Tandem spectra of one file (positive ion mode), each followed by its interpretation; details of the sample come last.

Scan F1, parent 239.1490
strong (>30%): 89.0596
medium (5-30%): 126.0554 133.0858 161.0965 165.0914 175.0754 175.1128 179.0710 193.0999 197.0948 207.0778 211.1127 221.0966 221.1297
Small ions: 133.0858 C6H13O3+, 126.0554 C6H8NO2+, 89.0596 C4H9O2+. Often a marker: 133.0858 (polyethylene glycol unit), 89.0596 (polyethylene glycol unit); isomers are possible. Tentative formulas, best first: C10H23O6+ (score 0.40, explains 33%). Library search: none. RT 1.8 min.

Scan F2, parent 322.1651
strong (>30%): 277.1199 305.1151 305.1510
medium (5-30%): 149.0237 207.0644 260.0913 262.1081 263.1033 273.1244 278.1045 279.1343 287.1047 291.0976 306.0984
Best ion formula, uncertain: C17H24NO5+. This spectrum alone may not be enough to confirm it. Much of the strong signal is not assigned to this ion. RT 1.2 min.

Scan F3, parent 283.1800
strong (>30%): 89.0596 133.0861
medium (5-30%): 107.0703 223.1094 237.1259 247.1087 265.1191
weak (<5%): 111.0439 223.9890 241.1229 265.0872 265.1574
Small ions: 133.0861 C6H13O3+, 107.0703 C4H11O3+, 89.0596 C4H9O2+. Often a marker: 133.0861 (polyethylene glycol unit), 89.0596 (polyethylene glycol unit); isomers are possible. Tentative formulas, best first: C10H27N4O3S+ (score 0.15, explains 49%). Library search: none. RT 1.3 min.

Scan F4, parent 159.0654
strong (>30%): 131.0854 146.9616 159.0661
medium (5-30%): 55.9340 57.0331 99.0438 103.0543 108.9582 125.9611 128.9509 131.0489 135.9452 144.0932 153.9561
Likely formula C7H10O4 ([M+H]+, ion C7H11O4+). RT 1.3 min.

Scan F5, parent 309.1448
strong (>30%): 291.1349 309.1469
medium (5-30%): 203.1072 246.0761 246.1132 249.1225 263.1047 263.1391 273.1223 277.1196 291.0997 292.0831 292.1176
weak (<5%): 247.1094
Precursor loses H2O to 291.1349, CH4O to 277.1196, CH2O2 to 263.1391, C2H4O2 to 249.1225. Formula: undetermined. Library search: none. RT 2.0 min.

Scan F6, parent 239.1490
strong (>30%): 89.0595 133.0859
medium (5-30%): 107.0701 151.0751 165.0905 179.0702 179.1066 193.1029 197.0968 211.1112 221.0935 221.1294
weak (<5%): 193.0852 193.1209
Tentatively pentaethylene glycol, OCCOCCOCCOCCOCCO or a related isomer (C10H22O6, [M+H]+). Class: Organooxygen compounds. RT 2.5 min.
Peak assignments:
  151.0751 = C9H11O2+ (loss of CH12O4)
  133.0859 = C6H13O3+
  107.0701 = C4H11O3+
  89.0595 = C4H9O2+
Chance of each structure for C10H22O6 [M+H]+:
  pentaethylene glycol, OCCOCCOCCOCCOCCO (43%)
  not listed (57%)

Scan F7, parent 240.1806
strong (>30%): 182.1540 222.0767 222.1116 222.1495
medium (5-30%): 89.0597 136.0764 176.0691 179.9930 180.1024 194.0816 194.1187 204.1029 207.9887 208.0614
Composition C10H26NO5+; not identified further. A better scan would help confirm this. RT 1.7 min.

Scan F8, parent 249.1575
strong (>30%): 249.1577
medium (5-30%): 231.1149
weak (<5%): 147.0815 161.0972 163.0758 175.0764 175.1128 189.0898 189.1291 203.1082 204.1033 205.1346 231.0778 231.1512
Composition C12H22N2NaO2+; not identified further. Another ion of the same compound would help confirm this. RT 1.8 min.

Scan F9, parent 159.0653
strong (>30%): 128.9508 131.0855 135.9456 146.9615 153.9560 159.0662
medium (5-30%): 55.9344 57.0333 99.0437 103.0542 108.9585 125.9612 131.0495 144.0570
Likely formula C7H10O4 ([M+H]+, ion C7H11O4+). RT 2.4 min.

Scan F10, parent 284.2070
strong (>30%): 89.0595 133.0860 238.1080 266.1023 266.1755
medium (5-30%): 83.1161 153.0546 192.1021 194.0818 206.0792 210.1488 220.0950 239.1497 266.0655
Composition C12H30NO6+; not identified further. A better scan would help confirm this. RT 2.6 min.

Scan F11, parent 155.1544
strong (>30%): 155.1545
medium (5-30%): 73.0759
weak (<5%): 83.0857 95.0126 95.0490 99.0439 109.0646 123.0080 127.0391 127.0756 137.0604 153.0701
Likely formula C9H18N2 ([M+H]+, ion C9H19N2+). RT 1.8 min.
Peak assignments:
  155.1545 = C9H19N2+ precursor
  83.0857 = C6H11+ (loss of C3H8N2)
  73.0759 = C3H9N2+ (loss of C6H10)
Chance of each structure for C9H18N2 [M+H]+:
  N'-cyclohexyl-N,N-dimethylmethanimidamide, CN(C)C=NC1CCCCC1 (7%)
  N'-cyclohexylpropanimidamide, CCC(N)=NC1CCCCC1 (3%)
  not listed (90%)

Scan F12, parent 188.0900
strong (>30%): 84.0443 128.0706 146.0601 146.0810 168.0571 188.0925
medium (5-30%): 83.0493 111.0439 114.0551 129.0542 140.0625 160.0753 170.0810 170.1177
Likely formula C8H13NO4 ([M+H]+, ion C8H14NO4+). RT 1.2 min.
Peak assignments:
  188.0925 = C8H14NO4+ precursor
  170.0810 = C8H12NO3+ (loss of H2O)
  146.0810 = C6H12NO3+ (loss of C2H2O)
  129.0542 = C6H9O3+ (loss of C2H5NO)
  128.0706 = C6H10NO2+ (loss of C2H4O2)
  114.0551 = C5H8NO2+ (loss of C3H6O2)
  111.0439 = C6H7O2+ (loss of C2H7NO2)
  84.0443 = C4H6NO+
  83.0493 = C5H7O+

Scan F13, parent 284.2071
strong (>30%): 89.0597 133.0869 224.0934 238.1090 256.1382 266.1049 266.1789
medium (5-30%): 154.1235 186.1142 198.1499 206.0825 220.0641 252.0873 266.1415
Composition C12H30NO6+; not identified further. A better scan would help confirm this. RT 1.5 min.

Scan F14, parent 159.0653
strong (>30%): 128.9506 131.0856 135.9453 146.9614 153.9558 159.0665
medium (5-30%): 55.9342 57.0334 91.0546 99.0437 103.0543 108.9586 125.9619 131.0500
Likely formula C7H10O4 ([M+H]+, ion C7H11O4+). RT 1.9 min.

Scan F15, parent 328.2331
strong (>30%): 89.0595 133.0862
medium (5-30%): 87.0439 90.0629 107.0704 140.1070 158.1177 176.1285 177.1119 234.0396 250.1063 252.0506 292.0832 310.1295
Best ion formula, uncertain: C14H34NO7+. Class: Organooxygen compounds. A better scan would help confirm this. RT 1.2 min.
Peak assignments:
  177.1119 = C8H17O4+
  176.1285 = C8H18NO3+
  158.1177 = C8H16NO2+
  133.0862 = C6H13O3+
  107.0704 = C4H11O3+
  89.0595 = C4H9O2+
  87.0439 = C4H7O2+

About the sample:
Source given for the study: environmental samples
MS platform: Q Exactive
Preparation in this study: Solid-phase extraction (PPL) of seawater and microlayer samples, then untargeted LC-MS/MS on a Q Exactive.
Extract: solid-phase extraction (PPL)
Setting: seaspray mesocosm
Material: total organic matter
Dataset: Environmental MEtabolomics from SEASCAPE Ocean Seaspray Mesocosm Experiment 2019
